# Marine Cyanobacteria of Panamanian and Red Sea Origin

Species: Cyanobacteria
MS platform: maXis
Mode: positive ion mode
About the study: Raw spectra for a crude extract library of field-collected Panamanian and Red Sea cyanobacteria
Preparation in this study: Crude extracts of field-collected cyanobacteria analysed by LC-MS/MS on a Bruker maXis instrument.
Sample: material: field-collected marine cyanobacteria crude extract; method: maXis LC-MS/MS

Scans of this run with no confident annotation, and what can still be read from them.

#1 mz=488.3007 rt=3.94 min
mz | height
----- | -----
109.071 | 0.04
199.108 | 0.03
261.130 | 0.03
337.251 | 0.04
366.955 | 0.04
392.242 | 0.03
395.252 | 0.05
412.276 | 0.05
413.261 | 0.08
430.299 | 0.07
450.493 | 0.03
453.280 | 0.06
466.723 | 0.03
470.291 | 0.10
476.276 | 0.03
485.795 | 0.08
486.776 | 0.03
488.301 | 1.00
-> Ion formula probably C26H43NNaO6+. This scan alone may not settle the call.
Assigned peaks: 488.301 = C26H43NNaO6+ precursor; 470.291 = C26H41NNaO5+; 430.299 = C26H40NO4+; 395.252 = C24H36NaO3+; 199.108 = C12H16NaO+

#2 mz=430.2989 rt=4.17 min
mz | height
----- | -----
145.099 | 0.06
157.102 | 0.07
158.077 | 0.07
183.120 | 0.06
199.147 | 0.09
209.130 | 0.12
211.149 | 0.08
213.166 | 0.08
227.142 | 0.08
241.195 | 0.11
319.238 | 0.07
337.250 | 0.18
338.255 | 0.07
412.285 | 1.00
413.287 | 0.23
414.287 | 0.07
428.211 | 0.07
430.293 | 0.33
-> Tentatively glycocholic acid, CC(CCC(=O)NCC(=O)O)C1CCC2C3C(O)CC4CC(O)CCC4(C)C3CC(O)C12C (C26H43NO6, [M+H-2H2O]+). Class: Steroids and steroid derivatives.
Assigned peaks: 430.293 = C26H40NO4+ precursor; 412.285 = C26H38NO3+; 337.250 = C24H33O+; 241.195 = C18H25+; 227.142 = C16H19O+; 213.166 = C16H21+; 211.149 = C16H19+; 199.147 = C15H19+; 157.102 = C12H13+
Chance of each structure for C26H43NO6 [M+H-2H2O]+: glycocholic acid, CC(CCC(=O)NCC(=O)O)C1CCC2C3C(O)CC4CC(O)CCC4(C)C3CC(O)C12C: 62%; CC(CCC(=O)NCC(=O)O)C1CCC2C3(O)CCC4CC(O)CCC4(C)C3CC(O)C12C: 3%; none of these: 35%

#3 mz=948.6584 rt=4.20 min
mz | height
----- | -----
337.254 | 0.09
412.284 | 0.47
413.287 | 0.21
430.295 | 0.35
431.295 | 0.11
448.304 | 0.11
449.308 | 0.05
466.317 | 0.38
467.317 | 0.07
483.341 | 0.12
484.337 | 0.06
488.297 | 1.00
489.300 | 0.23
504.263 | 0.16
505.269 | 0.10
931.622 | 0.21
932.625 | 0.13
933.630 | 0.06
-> Ion formula probably C52H90N3O12+. This ion alone may not settle the call.
Assigned peaks: 932.625 = C51H86N3O12+; 931.622 = C52H87N2O12+; 337.254 = C24H33O+

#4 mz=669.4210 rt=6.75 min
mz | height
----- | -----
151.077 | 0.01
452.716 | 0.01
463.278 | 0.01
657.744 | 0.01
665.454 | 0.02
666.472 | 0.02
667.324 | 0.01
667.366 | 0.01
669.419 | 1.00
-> The ion is C34H62NaO11+. This ion alone may not settle the call.

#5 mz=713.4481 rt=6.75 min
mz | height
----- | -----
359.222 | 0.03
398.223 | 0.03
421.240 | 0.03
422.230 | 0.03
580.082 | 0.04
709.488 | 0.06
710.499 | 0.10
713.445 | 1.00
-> Ion formula probably C36H66NaO12+. This ion alone may not settle the call.

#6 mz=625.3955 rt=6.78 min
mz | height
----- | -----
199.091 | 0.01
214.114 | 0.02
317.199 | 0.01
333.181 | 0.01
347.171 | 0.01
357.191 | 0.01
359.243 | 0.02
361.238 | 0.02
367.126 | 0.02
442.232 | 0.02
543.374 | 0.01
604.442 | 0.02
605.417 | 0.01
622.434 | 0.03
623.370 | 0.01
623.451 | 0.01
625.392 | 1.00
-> The ion is C32H58NaO10+. This ion alone may not settle the call.

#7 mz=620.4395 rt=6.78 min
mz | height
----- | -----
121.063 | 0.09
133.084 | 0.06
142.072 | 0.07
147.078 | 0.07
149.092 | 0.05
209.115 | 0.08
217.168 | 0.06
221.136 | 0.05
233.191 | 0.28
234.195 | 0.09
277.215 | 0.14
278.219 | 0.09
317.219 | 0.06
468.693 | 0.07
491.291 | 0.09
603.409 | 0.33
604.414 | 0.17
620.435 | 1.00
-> Tentatively Igepal CA, CC(C)(C)CC(C)(C)c1ccc(OCCOCCOCCOCCOCCOCCOCCOCCOCCO)cc1 (C32H58O10, [M+NH4]+). Class: Benzene and substituted derivatives.
Assigned peaks: 620.435 = C32H62NO10+ precursor; 603.409 = C32H59O10+; 491.291 = C24H43O10+; 277.215 = C18H29O2+; 233.191 = C16H25O+; 221.136 = C10H21O5+; 133.084 = C6H13O3+
Chance of each structure for C32H58O10 [M+NH4]+: Igepal CA, CC(C)(C)CC(C)(C)c1ccc(OCCOCCOCCOCCOCCOCCOCCOCCOCCO)cc1: 56%; CCCCCCCCc1ccc(OCCOCCOCCOCCOCCOCCOCCOCCOCCO)cc1: 13%; none of these: 31%

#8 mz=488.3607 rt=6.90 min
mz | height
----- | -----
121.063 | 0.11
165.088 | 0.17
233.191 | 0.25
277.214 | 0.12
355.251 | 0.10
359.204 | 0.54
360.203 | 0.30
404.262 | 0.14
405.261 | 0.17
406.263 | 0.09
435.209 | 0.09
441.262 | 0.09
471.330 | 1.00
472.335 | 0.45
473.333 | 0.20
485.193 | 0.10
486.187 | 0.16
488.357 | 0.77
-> Ion formula probably C26H50NO7+. This scan alone may not settle the call.
Assigned peaks: 488.357 = C26H50NO7+ precursor; 471.330 = C26H47O7+; 404.262 = C20H38NO7+; 360.203 = C17H30NO7+; 359.204 = C18H31O7+; 233.191 = C16H25O+; 121.063 = C8H9O+

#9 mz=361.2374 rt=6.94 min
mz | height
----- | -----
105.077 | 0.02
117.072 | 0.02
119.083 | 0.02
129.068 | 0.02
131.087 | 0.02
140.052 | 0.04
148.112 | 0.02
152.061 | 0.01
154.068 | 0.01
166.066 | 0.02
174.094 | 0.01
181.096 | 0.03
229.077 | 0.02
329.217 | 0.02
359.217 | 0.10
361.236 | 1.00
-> Ion formula probably C22H34NOS+. The selected precursor is its M+1 isotope peak.

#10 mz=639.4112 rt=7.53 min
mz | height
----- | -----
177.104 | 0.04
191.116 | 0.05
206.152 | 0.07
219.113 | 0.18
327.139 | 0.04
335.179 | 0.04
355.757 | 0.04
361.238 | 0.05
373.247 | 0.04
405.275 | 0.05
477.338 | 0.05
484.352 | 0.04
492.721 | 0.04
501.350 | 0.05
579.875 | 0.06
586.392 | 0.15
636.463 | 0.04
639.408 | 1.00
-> Ion formula probably C33H60NaO10+. This ion alone may not settle the call.

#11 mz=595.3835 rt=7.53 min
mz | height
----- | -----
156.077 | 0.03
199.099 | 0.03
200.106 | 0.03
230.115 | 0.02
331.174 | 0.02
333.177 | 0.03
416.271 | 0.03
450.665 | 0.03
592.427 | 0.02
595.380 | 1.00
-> Ion formula probably C31H56NaO9+. This ion alone may not settle the call.
Assigned peaks: 595.380 = C31H56NaO9+ precursor; 199.099 = C10H15O4+

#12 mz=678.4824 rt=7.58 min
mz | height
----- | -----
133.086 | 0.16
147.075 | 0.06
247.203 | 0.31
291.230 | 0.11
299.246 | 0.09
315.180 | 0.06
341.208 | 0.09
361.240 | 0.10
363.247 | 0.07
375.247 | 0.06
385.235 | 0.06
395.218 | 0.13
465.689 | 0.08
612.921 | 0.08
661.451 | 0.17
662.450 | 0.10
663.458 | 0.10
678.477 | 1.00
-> Ion formula probably C35H68NO11+.
Assigned peaks: 678.477 = C35H68NO11+ precursor; 662.450 = C34H64NO11+; 661.451 = C35H65O11+; 341.208 = C22H29O3+; 315.180 = C16H27O6+; 291.230 = C19H31O2+; 247.203 = C17H27O+; 133.086 = C6H13O3+

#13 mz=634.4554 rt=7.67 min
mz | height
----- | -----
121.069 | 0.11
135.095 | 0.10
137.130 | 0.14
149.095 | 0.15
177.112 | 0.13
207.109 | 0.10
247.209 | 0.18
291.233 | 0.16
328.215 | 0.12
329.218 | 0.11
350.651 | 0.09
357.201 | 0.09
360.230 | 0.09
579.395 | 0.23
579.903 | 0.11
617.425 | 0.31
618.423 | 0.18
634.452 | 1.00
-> Ion formula probably C33H64NO10+.
Assigned peaks: 634.452 = C33H64NO10+ precursor; 618.423 = C32H60NO10+; 617.425 = C33H61O10+; 328.215 = C17H30NO5+; 291.233 = C19H31O2+; 247.209 = C17H27O+; 177.112 = C8H17O4+; 149.095 = C10H13O+

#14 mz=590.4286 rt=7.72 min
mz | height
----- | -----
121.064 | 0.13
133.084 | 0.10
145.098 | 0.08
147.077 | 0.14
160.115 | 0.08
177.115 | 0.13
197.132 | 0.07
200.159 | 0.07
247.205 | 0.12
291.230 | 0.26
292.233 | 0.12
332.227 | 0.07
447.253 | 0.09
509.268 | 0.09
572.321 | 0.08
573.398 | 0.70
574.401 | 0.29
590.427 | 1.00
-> Ion formula probably C31H60NO9+. This scan alone may not settle the call.
Assigned peaks: 573.398 = C31H57O9+; 291.230 = C19H31O2+; 247.205 = C17H27O+; 197.132 = C15H17+; 121.064 = C8H9O+

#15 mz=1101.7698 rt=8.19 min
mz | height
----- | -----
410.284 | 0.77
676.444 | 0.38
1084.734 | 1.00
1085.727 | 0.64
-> Ion formula probably C54H116N2NaO14P2+. This ion alone may not settle the call.

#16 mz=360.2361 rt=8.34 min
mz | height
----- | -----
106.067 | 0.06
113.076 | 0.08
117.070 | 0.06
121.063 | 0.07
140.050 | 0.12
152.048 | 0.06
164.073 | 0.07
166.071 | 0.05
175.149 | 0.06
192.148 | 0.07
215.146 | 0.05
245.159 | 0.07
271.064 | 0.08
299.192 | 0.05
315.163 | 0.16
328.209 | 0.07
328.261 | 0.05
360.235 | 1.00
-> Ion formula probably C22H34NOS+.

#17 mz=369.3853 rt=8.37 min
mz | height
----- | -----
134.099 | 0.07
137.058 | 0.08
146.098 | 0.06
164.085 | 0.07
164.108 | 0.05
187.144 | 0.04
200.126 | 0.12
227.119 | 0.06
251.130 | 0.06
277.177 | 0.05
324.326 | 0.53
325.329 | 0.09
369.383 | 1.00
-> Ion formula probably C23H49N2O+.

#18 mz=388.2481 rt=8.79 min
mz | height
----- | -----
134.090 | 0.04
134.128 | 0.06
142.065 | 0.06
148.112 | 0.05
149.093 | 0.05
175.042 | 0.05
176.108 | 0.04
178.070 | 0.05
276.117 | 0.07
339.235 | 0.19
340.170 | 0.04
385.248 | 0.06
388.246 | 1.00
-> Ion formula probably C21H35NNaO4+. This ion alone may not settle the call.

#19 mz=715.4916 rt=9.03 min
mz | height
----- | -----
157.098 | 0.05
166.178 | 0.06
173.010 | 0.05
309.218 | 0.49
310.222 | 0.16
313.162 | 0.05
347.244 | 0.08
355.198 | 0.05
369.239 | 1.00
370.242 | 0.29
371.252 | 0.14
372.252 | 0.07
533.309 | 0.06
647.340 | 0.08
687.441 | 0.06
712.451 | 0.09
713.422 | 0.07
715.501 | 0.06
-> Ion formula probably C44H68NaO6+. Class: Prenol lipids.
Assigned peaks: 371.252 = C22H36NaO3+; 347.244 = C18H35O6+

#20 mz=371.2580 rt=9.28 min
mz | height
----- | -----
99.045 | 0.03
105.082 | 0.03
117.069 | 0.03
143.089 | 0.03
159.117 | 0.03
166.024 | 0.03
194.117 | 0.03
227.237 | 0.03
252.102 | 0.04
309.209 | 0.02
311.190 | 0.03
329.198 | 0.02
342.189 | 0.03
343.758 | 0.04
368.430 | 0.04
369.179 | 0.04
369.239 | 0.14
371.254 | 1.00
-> Ion formula probably C24H35O3+. This scan alone may not settle the call.

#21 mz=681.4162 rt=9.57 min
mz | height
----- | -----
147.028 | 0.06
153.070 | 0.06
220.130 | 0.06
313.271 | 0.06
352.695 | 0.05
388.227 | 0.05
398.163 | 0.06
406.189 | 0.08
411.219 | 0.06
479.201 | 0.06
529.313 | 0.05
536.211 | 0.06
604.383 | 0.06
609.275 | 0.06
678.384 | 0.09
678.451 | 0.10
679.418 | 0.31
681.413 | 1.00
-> The ion is C42H58NaO6+. This ion alone may not settle the call.

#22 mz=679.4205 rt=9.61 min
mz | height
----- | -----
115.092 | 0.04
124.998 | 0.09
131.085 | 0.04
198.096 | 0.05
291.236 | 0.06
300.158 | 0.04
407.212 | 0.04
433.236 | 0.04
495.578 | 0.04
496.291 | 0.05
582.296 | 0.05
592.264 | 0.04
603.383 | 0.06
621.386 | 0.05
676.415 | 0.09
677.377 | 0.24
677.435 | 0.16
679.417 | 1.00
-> Ion formula probably C39H60NaO8+. This ion alone may not settle the call.

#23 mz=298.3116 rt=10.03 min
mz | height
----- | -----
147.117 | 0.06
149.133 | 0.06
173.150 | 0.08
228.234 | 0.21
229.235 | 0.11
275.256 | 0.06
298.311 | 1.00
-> Likely amylamine-C14:0, CCCCCCCCCCCCCC(=O)NCCCCC or a close isomer (C19H39NO, [M+H]+).

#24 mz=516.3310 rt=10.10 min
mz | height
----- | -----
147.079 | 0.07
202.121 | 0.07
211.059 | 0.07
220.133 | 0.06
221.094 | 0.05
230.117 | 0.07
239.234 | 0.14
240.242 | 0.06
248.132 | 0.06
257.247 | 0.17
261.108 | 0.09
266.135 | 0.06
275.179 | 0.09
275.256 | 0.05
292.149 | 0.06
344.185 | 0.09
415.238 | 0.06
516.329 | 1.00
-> C28H47NNaO6+; most likely C28H47NO6 as [M+Na]+. No structure assigned. This scan alone may not settle the call.
Assigned peaks: 516.329 = C28H47NNaO6+ precursor; 344.185 = C18H27NNaO4+; 292.149 = C14H23NNaO4+; 275.256 = C16H35O3+; 266.135 = C12H21NNaO4+; 261.108 = C13H18NaO4+; 257.247 = C16H33O2+; 239.234 = C16H31O+

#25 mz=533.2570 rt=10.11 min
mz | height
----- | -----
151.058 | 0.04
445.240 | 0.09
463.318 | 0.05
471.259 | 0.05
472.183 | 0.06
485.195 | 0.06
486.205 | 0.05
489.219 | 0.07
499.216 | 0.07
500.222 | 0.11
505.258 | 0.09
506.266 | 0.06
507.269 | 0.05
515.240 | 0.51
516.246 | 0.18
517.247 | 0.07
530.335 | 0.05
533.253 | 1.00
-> Reads as siloxane background ion. This scan alone may not settle the call.
